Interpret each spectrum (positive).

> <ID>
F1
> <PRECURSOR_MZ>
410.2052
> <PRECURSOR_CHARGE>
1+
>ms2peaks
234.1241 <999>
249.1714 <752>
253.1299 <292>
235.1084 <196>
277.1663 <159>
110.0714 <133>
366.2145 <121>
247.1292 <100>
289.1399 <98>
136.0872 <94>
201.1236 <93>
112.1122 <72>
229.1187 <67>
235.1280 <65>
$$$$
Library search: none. No confident formula. Losses from the precursor: CO2 to 366.2145. By mass alone: 136.0872 C7H10N3+, 112.1122 C7H14N+, 110.0714 C5H8N3+. tR 1.3 min.

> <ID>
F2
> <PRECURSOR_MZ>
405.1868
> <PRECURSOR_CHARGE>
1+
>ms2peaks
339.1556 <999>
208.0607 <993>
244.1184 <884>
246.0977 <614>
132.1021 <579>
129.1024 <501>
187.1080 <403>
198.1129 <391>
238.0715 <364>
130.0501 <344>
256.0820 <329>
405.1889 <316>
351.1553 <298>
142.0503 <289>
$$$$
C17H29N2O9+; most likely C17H28N2O9 as [M+H]+. No structure assigned. Likely class: Carboxylic acids and derivatives. Confidence 0.81. tR 1.3 min.
Annotated peaks: m/z 130.0501 C5H8NO3+; m/z 132.1021 C6H14NO2+; m/z 142.0503 C6H8NO3+; m/z 187.1080 C8H15N2O3+; m/z 198.1129 C10H16NO3+; m/z 208.0607 C10H10NO4+ (C7H19NO5 lost); m/z 244.1184 C11H18NO5+ (C6H11NO4 lost); m/z 246.0977 C10H16NO6+ (C7H13NO3 lost); m/z 256.0820 C11H14NO6+ (C6H15NO3 lost); m/z 339.1556 C16H23N2O6+ (CH6O3 lost); m/z 351.1553 C17H23N2O6+ (3 H2O lost); m/z 405.1889 C17H29N2O9+ precursor

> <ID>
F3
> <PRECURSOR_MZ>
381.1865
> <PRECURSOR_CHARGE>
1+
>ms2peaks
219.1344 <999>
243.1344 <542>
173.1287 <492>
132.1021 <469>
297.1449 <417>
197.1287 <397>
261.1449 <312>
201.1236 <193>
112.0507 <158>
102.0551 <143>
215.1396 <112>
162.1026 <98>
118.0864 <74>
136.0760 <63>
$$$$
C15H29N2O9+; most likely C15H28N2O9 as [M+H]+. No structure assigned. Confidence 0.88. tR 1.3 min.
Annotated peaks: m/z 102.0551 C4H8NO2+; m/z 118.0864 C5H12NO2+; m/z 132.1021 C6H14NO2+; m/z 136.0760 C8H10NO+; m/z 173.1287 C8H17N2O2+; m/z 197.1287 C10H17N2O2+ (C5H12O7 lost); m/z 201.1236 C9H17N2O3+ (C6H12O6 lost); m/z 215.1396 C10H19N2O3+ (C5H10O6 lost); m/z 219.1344 C9H19N2O4+ (C6H10O5 lost); m/z 243.1344 C11H19N2O4+ (C4H10O5 lost); m/z 261.1449 C11H21N2O5+ (C4H8O4 lost); m/z 297.1449 C14H21N2O5+ (CH8O4 lost)

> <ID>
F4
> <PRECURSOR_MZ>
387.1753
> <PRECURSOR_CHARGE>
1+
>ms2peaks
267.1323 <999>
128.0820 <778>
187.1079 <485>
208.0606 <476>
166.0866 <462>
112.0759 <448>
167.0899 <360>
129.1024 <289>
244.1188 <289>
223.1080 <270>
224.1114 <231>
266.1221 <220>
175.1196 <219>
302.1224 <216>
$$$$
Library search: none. No confident formula. By mass alone: 166.0866 C9H12NO2+, 128.0820 C5H10N3O+, 112.0759 C6H10NO+. tR 1.3 min.

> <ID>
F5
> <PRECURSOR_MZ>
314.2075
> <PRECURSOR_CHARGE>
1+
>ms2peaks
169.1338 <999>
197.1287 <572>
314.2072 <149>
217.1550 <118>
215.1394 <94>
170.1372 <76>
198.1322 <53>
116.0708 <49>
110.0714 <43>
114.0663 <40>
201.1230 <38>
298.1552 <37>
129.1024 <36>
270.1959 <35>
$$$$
[M+H]+ of C15H27N3O4; probably Pro-Val-Val, CC(C)C(NC(=O)C(NC(=O)C1CCCN1)C(C)C)C(=O)O or a near isomer. Likely class: Polypeptides. Confidence 0.77. tR 1.4 min.
Possible structures for C15H27N3O4 [M+H]+ (probability): 77% Pro-Val-Val, CC(C)C(NC(=O)C(NC(=O)C1CCCN1)C(C)C)C(=O)O; 23% not listed
Annotated peaks: m/z 110.0714 C5H8N3+; m/z 114.0663 C4H8N3O+; m/z 116.0708 C5H10NO2+ (C10H18N2O2 lost); m/z 169.1338 C9H17N2O+ (C6H11NO3 lost); m/z 197.1287 C10H17N2O2+ (C5H11NO2 lost); m/z 215.1394 C10H19N2O3+ (C5H9NO lost); m/z 217.1550 C10H21N2O3+ (C5H7NO lost); m/z 314.2072 C15H28N3O4+ precursor

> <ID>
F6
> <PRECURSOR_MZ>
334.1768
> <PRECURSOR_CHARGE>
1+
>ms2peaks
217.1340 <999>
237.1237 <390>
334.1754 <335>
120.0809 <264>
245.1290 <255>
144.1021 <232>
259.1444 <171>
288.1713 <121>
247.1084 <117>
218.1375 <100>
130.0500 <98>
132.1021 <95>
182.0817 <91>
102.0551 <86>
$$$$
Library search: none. Formula candidates: C17H24N3O4+, score 0.89. If right, neutral C17H23N3O4, [M+H]+. Assuming C17H24N3O4+: main product ions: 288.1713 C16H22N3O2+, 259.1444 C15H19N2O2+, 247.1084 C13H15N2O3+, 245.1290 C14H17N2O2+, 237.1237 C12H17N2O3+, 217.1340 C13H17N2O+, 182.0817 C9H12NO3+, 144.1021 C7H14NO2+, 132.1021 C6H14NO2+, 130.0500 C5H8NO3+, 102.0551 C4H8NO2+. Losses from the precursor: CH2O2 to 288.1713, C2H5NO2 to 259.1444. tR 1.4 min.

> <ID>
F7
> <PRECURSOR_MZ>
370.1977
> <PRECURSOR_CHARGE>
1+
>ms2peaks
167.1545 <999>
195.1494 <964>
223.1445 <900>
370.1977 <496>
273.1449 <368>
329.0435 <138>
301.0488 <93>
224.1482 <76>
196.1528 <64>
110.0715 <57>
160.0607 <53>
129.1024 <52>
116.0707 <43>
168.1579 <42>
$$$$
C17H28N3O6+; most likely C17H27N3O6 as [M+H]+. No structure assigned. Confidence 0.89. tR 1.4 min.
Annotated peaks: m/z 110.0715 C5H8N3+; m/z 116.0707 C5H10NO2+; m/z 160.0607 C6H10NO4+; m/z 167.1545 C10H19N2+; m/z 195.1494 C11H19N2O+ (C6H9NO5 lost); m/z 223.1445 C12H19N2O2+ (C5H9NO4 lost); m/z 273.1449 C12H21N2O5+ (C5H7NO lost); m/z 370.1977 C17H28N3O6+ precursor

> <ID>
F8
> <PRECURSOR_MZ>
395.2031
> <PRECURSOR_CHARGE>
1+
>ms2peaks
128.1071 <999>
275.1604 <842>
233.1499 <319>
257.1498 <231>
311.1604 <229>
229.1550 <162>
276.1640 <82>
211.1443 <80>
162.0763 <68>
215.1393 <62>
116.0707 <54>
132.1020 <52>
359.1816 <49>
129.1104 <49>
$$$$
Tentative composition C16H31N2O9+. Another ion of the same compound would help confirm this. Confidence 0.53. tR 1.4 min.
Annotated peaks: m/z 116.0707 C5H10NO2+; m/z 128.1071 C7H14NO+; m/z 132.1020 C6H14NO2+; m/z 162.0763 C6H12NO4+; m/z 211.1443 C11H19N2O2+ (C5H12O7 lost); m/z 215.1393 C10H19N2O3+ (C6H12O6 lost); m/z 229.1550 C11H21N2O3+ (C5H10O6 lost); m/z 233.1499 C10H21N2O4+ (C6H10O5 lost); m/z 257.1498 C12H21N2O4+ (C4H10O5 lost); m/z 275.1604 C12H23N2O5+ (C4H8O4 lost); m/z 311.1604 C15H23N2O5+ (CH8O4 lost); m/z 359.1816 C16H27N2O7+ (2 H2O lost)

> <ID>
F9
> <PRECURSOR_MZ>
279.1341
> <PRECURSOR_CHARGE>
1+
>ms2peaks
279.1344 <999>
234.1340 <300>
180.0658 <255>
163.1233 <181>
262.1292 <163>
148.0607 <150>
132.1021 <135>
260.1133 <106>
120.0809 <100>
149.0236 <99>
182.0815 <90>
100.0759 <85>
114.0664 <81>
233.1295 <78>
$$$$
C14H19N2O4+; most likely C14H18N2O4 as [M+H]+. No structure assigned. Likely class: Carboxylic acids and derivatives. A better scan would help confirm this. Confidence 0.84. tR 1.4 min.
Annotated peaks: m/z 100.0759 C5H10NO+ (C9H9NO3 lost); m/z 132.1021 C6H14NO2+ (C8H5NO2 lost); m/z 148.0607 C5H10NO4+ (C9H9N lost); m/z 149.0236 C8H5O3+ (C6H14N2O lost); m/z 163.1233 C10H15N2+ (C4H4O4 lost); m/z 180.0658 C9H10NO3+ (C5H9NO lost); m/z 182.0815 C9H12NO3+ (C5H7NO lost); m/z 233.1295 C13H17N2O2+ (CH2O2 lost); m/z 279.1344 C14H19N2O4+ precursor

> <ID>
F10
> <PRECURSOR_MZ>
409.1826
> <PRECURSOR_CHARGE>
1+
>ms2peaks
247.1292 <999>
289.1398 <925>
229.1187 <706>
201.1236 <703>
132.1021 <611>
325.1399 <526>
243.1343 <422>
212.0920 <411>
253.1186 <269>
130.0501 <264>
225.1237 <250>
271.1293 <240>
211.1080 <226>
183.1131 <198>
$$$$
C16H29N2O10+; most likely C16H28N2O10 as [M+H]+. No structure assigned. Confidence 0.79. tR 1.4 min.
Annotated peaks: m/z 130.0501 C5H8NO3+; m/z 132.1021 C6H14NO2+; m/z 183.1131 C9H15N2O2+; m/z 201.1236 C9H17N2O3+; m/z 211.1080 C10H15N2O3+ (C6H14O7 lost); m/z 212.0920 C10H14NO4+ (C6H15NO6 lost); m/z 225.1237 C11H17N2O3+ (C5H12O7 lost); m/z 229.1187 C10H17N2O4+ (C6H12O6 lost); m/z 243.1343 C11H19N2O4+ (C5H10O6 lost); m/z 247.1292 C10H19N2O5+ (C6H10O5 lost); m/z 271.1293 C12H19N2O5+ (C4H10O5 lost); m/z 289.1398 C12H21N2O6+ (C4H8O4 lost); m/z 325.1399 C15H21N2O6+ (CH8O4 lost)

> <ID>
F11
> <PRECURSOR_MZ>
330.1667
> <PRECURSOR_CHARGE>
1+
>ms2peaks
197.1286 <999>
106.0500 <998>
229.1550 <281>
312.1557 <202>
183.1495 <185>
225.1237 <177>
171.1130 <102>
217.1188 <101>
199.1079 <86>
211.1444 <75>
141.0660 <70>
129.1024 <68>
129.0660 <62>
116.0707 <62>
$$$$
C14H24N3O6+; most likely C14H23N3O6 as [M+H]+. No structure assigned. Confidence 0.87. tR 1.4 min.
Annotated peaks: m/z 106.0500 C3H8NO3+; m/z 116.0707 C5H10NO2+; m/z 129.0660 C5H9N2O2+; m/z 141.0660 C6H9N2O2+ (C8H15NO4 lost); m/z 171.1130 C8H15N2O2+ (C6H9NO4 lost); m/z 183.1495 C10H19N2O+ (C4H5NO5 lost); m/z 197.1286 C10H17N2O2+ (C4H7NO4 lost); m/z 199.1079 C9H15N2O3+ (C5H9NO3 lost); m/z 211.1444 C11H19N2O2+ (C3H5NO4 lost); m/z 217.1188 C9H17N2O4+ (C5H7NO2 lost); m/z 225.1237 C11H17N2O3+ (C3H7NO3 lost); m/z 229.1550 C11H21N2O3+ (C3H3NO3 lost); m/z 312.1557 C14H22N3O5+ (H2O lost)

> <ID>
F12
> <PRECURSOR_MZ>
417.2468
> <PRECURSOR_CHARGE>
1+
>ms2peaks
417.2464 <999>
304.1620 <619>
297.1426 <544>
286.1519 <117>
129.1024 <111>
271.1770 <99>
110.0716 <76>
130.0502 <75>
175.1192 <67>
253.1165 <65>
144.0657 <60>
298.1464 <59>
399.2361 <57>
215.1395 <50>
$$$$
Tentative composition C17H33N6O6+. A better scan would help confirm this. Confidence 0.73. tR 1.4 min.
Annotated peaks: m/z 110.0716 C5H8N3+; m/z 130.0502 C5H8NO3+; m/z 144.0657 C6H10NO3+; m/z 175.1192 C6H15N4O2+; m/z 215.1395 C10H19N2O3+; m/z 253.1165 C10H15N5O3+•; m/z 271.1770 C12H23N4O3+ (C5H10N2O3 lost); m/z 286.1519 C11H20N5O4+ (C6H13NO2 lost); m/z 297.1426 C12H19N5O4+•; m/z 304.1620 C11H22N5O5+ (C6H11NO lost); m/z 399.2361 C17H31N6O5+ (H2O lost); m/z 417.2464 C17H33N6O6+ precursor

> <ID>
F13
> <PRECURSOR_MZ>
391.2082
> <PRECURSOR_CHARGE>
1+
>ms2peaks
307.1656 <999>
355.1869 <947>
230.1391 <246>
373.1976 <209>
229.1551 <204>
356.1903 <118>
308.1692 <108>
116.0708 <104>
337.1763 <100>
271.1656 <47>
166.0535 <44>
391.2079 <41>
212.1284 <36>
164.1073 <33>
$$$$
Tentative composition C17H31N2O8+. Confidence 0.76. tR 1.5 min.
Annotated peaks: m/z 116.0708 C5H10NO2+; m/z 229.1551 C11H21N2O3+ (C6H10O5 lost); m/z 230.1391 C11H20NO4+ (C6H11NO4 lost); m/z 271.1656 C13H23N2O4+ (C4H8O4 lost); m/z 307.1656 C16H23N2O4+ (CH8O4 lost); m/z 337.1763 C17H25N2O5+ (3 H2O lost); m/z 355.1869 C17H27N2O6+ (2 H2O lost); m/z 373.1976 C17H29N2O7+ (H2O lost); m/z 391.2079 C17H31N2O8+ precursor

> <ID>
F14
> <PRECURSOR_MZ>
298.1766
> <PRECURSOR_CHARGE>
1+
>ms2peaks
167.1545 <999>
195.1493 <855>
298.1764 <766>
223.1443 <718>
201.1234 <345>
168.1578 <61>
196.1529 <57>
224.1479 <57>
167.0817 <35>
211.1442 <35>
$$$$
Tentative composition C14H24N3O4+. Confidence 0.52. tR 1.5 min.
Annotated peaks: m/z 167.1545 C10H19N2+ (C4H5NO4 lost); m/z 195.1493 C11H19N2O+ (C3H5NO3 lost); m/z 201.1234 C9H17N2O3+ (C5H7NO lost); m/z 223.1443 C12H19N2O2+ (C2H5NO2 lost); m/z 298.1764 C14H24N3O4+ precursor

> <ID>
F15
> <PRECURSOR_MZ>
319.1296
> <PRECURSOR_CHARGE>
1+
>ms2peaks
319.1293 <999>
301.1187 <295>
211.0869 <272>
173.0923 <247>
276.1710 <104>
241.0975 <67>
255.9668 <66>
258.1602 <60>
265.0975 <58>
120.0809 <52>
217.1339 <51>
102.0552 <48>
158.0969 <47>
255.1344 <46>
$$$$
Tentative composition C16H19N2O5+. Confidence 0.65. tR 1.5 min.
Annotated peaks: m/z 102.0552 C4H8NO2+; m/z 158.0969 C11H12N+ (C5H7NO5 lost); m/z 173.0923 C7H13N2O3+ (C9H6O2 lost); m/z 211.0869 C13H11N2O+ (C3H8O4 lost); m/z 217.1339 C13H17N2O+ (C3H2O4 lost); m/z 241.0975 C14H13N2O2+ (C2H6O3 lost); m/z 265.0975 C16H13N2O2+ (3 H2O lost); m/z 301.1187 C16H17N2O4+ (H2O lost); m/z 319.1293 C16H19N2O5+ precursor

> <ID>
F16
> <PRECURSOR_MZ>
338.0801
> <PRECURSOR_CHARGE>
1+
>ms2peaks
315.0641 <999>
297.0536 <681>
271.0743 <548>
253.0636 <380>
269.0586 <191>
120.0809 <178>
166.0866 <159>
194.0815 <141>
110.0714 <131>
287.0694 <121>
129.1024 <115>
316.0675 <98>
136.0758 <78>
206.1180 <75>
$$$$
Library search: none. No confident formula. By mass alone: 166.0866 C9H12NO2+, 136.0758 C8H10NO+, 110.0714 C5H8N3+. tR 1.5 min.

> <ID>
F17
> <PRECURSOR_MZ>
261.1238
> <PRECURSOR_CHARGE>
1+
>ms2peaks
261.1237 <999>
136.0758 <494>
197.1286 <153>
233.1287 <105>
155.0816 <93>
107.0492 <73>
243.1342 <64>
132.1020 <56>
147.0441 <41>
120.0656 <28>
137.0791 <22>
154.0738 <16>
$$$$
[M+H]+ of C14H16N2O3; probably cyclo(tyrosyl-prolyl), O=C1NC(Cc2ccc(O)cc2)C(=O)N2CCCC12 or a near isomer. Likely class: Carboxylic acids and derivatives. Confidence 0.81. tR 1.5 min.
Possible structures for C14H16N2O3 [M+H]+ (probability): 81% cyclo(tyrosyl-prolyl), O=C1NC(Cc2ccc(O)cc2)C(=O)N2CCCC12; 19% not listed
Annotated peaks: m/z 107.0492 C7H7O+ (C7H10N2O2 lost); m/z 136.0758 C8H10NO+ (C6H7NO2 lost); m/z 147.0441 C9H7O2+ (C5H10N2O lost); m/z 155.0816 C7H11N2O2+ (C7H6O lost); m/z 233.1287 C13H17N2O2+ (CO lost); m/z 261.1237 C14H17N2O3+ precursor

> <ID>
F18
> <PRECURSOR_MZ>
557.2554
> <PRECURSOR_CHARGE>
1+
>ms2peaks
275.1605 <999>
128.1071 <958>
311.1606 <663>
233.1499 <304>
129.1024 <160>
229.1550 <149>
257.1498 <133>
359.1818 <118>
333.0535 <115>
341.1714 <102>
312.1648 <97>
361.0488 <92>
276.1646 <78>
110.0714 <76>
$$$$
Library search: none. No confident formula. Losses from the precursor: C12H20O10 to 233.1499. By mass alone: 128.1071 C7H14NO+, 110.0714 C5H8N3+. tR 1.6 min.

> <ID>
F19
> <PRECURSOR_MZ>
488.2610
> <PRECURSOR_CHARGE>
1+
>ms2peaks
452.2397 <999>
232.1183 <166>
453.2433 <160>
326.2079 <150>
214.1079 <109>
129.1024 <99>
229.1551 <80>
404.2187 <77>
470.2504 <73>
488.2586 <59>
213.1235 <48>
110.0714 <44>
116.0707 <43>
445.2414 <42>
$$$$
Tentative composition C22H38N3O9+. A better scan would help confirm this. Confidence 0.71. tR 1.6 min.
Annotated peaks: m/z 110.0714 C5H8N3+; m/z 116.0707 C5H10NO2+; m/z 213.1235 C10H17N2O3+; m/z 214.1079 C10H16NO4+; m/z 229.1551 C11H21N2O3+; m/z 232.1183 C10H18NO5+; m/z 326.2079 C16H28N3O4+ (C6H10O5 lost); m/z 404.2187 C21H30N3O5+ (CH8O4 lost); m/z 452.2397 C22H34N3O7+ (2 H2O lost); m/z 470.2504 C22H36N3O8+ (H2O lost); m/z 488.2586 C22H38N3O9+ precursor

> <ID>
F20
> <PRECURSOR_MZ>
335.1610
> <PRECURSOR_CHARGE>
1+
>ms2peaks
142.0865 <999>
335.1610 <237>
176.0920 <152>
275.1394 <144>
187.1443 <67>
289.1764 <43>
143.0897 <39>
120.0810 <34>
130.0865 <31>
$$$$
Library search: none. Formula candidates: C17H23N2O5+, score 0.18. Losses from the precursor: C2H4O2 to 275.1394. By mass alone: 142.0865 C7H12NO2+. tR 1.6 min.

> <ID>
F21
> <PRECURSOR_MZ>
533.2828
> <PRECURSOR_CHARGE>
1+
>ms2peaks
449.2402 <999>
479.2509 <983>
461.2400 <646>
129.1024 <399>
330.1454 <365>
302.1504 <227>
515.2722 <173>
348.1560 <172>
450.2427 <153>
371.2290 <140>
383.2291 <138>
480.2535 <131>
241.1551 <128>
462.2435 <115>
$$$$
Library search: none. No confident formula. Losses from the precursor: H2O to 515.2722, 3 H2O to 479.2509, C6H10O5 to 371.2290. tR 1.6 min.

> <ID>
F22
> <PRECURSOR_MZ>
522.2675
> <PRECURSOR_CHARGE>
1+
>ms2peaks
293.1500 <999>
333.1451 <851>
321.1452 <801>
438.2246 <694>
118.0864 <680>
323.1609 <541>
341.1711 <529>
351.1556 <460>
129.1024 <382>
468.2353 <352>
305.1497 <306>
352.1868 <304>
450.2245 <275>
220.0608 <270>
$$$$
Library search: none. No confident formula. Losses from the precursor: 3 H2O to 468.2353. By mass alone: 118.0864 C5H12NO2+. tR 1.6 min.

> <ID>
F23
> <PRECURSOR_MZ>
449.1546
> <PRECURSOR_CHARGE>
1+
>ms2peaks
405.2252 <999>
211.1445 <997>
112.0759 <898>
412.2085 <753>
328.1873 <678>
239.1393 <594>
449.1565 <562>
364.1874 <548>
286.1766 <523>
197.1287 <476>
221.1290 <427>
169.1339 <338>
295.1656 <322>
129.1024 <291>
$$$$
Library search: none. No confident formula. By mass alone: 169.1339 C9H17N2O+, 112.0759 C6H10NO+. tR 1.7 min.

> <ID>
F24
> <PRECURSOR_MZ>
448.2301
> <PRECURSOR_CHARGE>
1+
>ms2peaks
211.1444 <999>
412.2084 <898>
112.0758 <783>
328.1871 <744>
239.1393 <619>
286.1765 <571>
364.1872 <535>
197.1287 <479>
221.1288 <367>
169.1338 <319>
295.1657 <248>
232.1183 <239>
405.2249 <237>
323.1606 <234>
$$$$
Tentative composition C19H34N3O9+. A better scan would help confirm this. Confidence 0.55. tR 1.7 min.
Annotated peaks: m/z 112.0758 C6H10NO+; m/z 169.1338 C9H17N2O+; m/z 197.1287 C10H17N2O2+; m/z 211.1444 C11H19N2O2+; m/z 221.1288 C12H17N2O2+; m/z 232.1183 C10H18NO5+; m/z 239.1393 C12H19N2O3+; m/z 286.1765 C13H24N3O4+ (C6H10O5 lost); m/z 295.1657 C15H23N2O4+ (C4H11NO5 lost); m/z 323.1606 C16H23N2O5+ (C3H11NO4 lost); m/z 328.1871 C15H26N3O5+ (C4H8O4 lost); m/z 364.1872 C18H26N3O5+ (CH8O4 lost); m/z 405.2249 C18H33N2O8+ (HNCO lost); m/z 412.2084 C19H30N3O7+ (2 H2O lost)

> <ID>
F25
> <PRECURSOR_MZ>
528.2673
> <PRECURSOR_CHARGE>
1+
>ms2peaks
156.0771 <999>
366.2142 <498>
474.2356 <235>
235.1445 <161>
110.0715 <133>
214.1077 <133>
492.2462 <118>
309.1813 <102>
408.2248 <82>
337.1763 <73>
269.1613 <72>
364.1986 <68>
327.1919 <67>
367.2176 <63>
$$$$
C23H38N5O9+; most likely C23H37N5O9 as [M+H]+. No structure assigned. Confidence 0.80. tR 1.7 min.
Annotated peaks: m/z 110.0715 C5H8N3+; m/z 156.0771 C6H10N3O2+; m/z 214.1077 C10H16NO4+; m/z 235.1445 C13H19N2O2+; m/z 269.1613 C12H21N4O3+; m/z 309.1813 C16H25N2O4+; m/z 327.1919 C16H27N2O5+; m/z 337.1763 C17H25N2O5+ (C6H13N3O4 lost); m/z 364.1986 C17H26N5O4+ (C6H12O5 lost); m/z 366.2142 C17H28N5O4+ (C6H10O5 lost); m/z 474.2356 C23H32N5O6+ (3 H2O lost); m/z 492.2462 C23H34N5O7+ (2 H2O lost)

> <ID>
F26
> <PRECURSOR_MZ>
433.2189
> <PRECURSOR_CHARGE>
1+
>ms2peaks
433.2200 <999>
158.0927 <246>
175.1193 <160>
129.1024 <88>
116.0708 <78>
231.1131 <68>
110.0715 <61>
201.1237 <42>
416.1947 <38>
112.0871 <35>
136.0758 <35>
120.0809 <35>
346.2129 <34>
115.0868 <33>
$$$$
[M+H]+ of C20H28N6O5; a weak lead is PyroGlu-Phe-Arg, NC(N)=NCCCC(NC(=O)C(Cc1ccccc1)NC(=O)C1CCC(=O)N1)C(=O)O or something close to it. Confidence 0.52. tR 1.7 min.
Possible structures for C20H28N6O5 [M+H]+ (probability): 29% PyroGlu-Phe-Arg, NC(N)=NCCCC(NC(=O)C(Cc1ccccc1)NC(=O)C1CCC(=O)N1)C(=O)O; 71% not listed
Annotated peaks: m/z 110.0715 C5H8N3+; m/z 112.0871 C5H10N3+; m/z 115.0868 C5H11N2O+; m/z 116.0708 C5H10NO2+; m/z 136.0758 C8H10NO+; m/z 158.0927 C6H12N3O2+; m/z 175.1193 C6H15N4O2+; m/z 201.1237 C9H17N2O3+; m/z 231.1131 C13H15N2O2+; m/z 346.2129 C19H28N3O3+ (CHN3O2 lost); m/z 416.1947 C20H26N5O5+ (NH3 lost); m/z 433.2200 C20H29N6O5+ precursor

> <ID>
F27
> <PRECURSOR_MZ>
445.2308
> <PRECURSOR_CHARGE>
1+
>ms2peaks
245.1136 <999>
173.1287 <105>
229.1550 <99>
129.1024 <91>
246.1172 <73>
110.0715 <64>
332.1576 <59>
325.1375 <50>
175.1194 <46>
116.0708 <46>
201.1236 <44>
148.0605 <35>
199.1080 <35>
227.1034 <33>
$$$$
C19H33N4O8+; most likely C19H32N4O8 as [M+H]+. No structure assigned. Confidence 0.85. tR 1.7 min.
Annotated peaks: m/z 110.0715 C5H8N3+; m/z 116.0708 C5H10NO2+; m/z 173.1287 C8H17N2O2+; m/z 175.1194 C6H15N4O2+; m/z 201.1236 C9H17N2O3+; m/z 229.1550 C11H21N2O3+; m/z 245.1136 C10H17N2O5+

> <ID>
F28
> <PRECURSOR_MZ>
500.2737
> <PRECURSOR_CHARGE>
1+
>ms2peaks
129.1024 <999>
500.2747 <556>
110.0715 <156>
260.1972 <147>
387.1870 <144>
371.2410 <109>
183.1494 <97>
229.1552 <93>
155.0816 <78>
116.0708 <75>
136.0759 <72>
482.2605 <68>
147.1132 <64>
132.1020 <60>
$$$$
Tentative composition C22H38N5O8+. Confidence 0.53. tR 1.7 min.
Annotated peaks: m/z 110.0715 C5H8N3+; m/z 116.0708 C5H10NO2+; m/z 132.1020 C6H14NO2+; m/z 136.0759 C8H10NO+; m/z 147.1132 C6H15N2O2+; m/z 155.0816 C7H11N2O2+; m/z 183.1494 C10H19N2O+; m/z 229.1552 C11H21N2O3+; m/z 260.1972 C12H26N3O3+; m/z 371.2410 C18H33N3O5+•; m/z 387.1870 C16H27N4O7+ (C6H11NO lost); m/z 482.2605 C22H36N5O7+ (H2O lost); m/z 500.2747 C22H38N5O8+ precursor

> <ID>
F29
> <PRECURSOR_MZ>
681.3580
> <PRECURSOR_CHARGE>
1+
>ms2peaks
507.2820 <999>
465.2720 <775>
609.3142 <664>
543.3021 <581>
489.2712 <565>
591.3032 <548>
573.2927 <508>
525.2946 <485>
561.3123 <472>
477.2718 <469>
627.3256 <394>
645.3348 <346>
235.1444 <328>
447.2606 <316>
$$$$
Tentative composition C30H49N8O10+. A better scan would help confirm this. Confidence 0.72. tR 1.8 min.
Annotated peaks: m/z 235.1444 C13H19N2O2+; m/z 465.2720 C23H37N4O6+; m/z 507.2820 C25H39N4O7+ (C5H10N4O3 lost); m/z 543.3021 C25H43N4O9+ (C5H6N4O lost); m/z 561.3123 C25H45N4O10+ (C5H4N4 lost); m/z 627.3256 C30H43N8O7+ (3 H2O lost); m/z 645.3348 C30H45N8O8+ (2 H2O lost)

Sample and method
Source: Rhodococcus sp. OK519
Mass spectrometer: Q Exactive
Study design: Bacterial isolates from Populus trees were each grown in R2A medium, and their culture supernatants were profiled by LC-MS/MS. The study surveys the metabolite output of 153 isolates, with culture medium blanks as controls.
Strain: Rhodococcus sp. OK519
Material: culture supernatant
Extract: methanol-water (1:1)
Medium: R2A
Method: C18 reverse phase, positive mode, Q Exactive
Data set: Populus trees 153 microbial isolates
